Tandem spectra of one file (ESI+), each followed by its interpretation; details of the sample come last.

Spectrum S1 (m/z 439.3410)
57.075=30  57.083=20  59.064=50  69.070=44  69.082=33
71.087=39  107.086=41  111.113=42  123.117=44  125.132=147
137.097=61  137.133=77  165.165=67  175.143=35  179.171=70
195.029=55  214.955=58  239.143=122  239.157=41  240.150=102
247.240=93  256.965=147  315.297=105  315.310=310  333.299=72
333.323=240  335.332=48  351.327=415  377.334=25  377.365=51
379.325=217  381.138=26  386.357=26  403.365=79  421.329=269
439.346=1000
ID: Best ion formula, uncertain: C26H47O5+. It comes off at 4.1 min.

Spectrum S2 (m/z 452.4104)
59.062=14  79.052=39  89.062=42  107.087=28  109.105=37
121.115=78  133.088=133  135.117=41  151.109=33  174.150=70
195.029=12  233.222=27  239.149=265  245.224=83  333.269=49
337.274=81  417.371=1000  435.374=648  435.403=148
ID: Formula candidates: C28H54NO3+ (49% of fragment height). If right, neutral C28H53NO3, [M+H]+. Under C28H54NO3+: assigned ions: 417.371 C28H49O2+, 337.274 C21H37O3+, 174.150 C9H20NO2+, 135.117 C10H15+. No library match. It comes off at 4.1 min.

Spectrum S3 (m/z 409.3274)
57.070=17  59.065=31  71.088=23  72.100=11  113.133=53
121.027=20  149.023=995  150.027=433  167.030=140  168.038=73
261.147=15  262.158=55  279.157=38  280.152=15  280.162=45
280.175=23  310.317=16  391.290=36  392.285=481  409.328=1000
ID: Ion formula C23H46NaO4+; adduct and structure open. Another ion of the same compound would help confirm this. It comes off at 4.1 min.

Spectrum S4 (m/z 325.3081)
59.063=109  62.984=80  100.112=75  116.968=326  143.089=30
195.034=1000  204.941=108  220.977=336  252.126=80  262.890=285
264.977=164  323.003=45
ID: Ion formula C21H41O2+; adduct and structure open. A better scan would help confirm this. Some main peaks are unassigned, so the spectrum may be mixed. It comes off at 4.2 min.

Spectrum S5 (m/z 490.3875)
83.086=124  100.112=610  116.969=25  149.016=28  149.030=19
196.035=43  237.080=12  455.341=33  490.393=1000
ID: Likely formula C30H51NO4 ([M+H]+, ion C30H52NO4+). Class: Steroids and steroid derivatives. It comes off at 4.2 min.
Annotated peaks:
  83.086 = C6H11+
  100.112 = C6H14N+
  490.393 = precursor

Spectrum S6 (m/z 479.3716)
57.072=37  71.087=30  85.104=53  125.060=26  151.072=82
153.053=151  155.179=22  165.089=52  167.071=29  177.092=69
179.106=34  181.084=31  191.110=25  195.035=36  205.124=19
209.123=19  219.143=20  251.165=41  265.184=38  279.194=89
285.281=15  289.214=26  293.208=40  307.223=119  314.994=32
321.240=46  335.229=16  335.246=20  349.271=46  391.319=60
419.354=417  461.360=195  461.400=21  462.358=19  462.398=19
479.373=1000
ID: Ion formula C29H51O5+; adduct and structure open. A better scan would help confirm this. It comes off at 4.3 min.

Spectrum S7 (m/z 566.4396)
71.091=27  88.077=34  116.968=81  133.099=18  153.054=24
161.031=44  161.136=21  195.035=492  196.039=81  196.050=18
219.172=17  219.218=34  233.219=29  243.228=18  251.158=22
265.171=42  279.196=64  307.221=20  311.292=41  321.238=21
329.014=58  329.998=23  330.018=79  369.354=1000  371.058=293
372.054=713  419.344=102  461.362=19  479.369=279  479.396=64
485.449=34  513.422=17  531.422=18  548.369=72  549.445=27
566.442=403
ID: Best ion formula, uncertain: C33H60NO6+. A better scan would help confirm this. It comes off at 4.3 min.

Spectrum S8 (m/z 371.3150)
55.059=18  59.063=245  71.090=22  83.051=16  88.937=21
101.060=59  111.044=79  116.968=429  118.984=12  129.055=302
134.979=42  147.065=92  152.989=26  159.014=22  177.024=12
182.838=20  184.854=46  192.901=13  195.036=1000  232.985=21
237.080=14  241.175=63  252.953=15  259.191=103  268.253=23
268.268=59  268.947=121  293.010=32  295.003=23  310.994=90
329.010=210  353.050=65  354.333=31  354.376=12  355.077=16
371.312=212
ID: Ion formula C22H43O4+; adduct and structure open. A better scan would help confirm this. Some main peaks are unassigned, so the spectrum may be mixed. It comes off at 4.3 min.

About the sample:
Species: Homo sapiens
This injection: clinical group: healthy control; material: fasted plasma; method: positive mode QTOF
Data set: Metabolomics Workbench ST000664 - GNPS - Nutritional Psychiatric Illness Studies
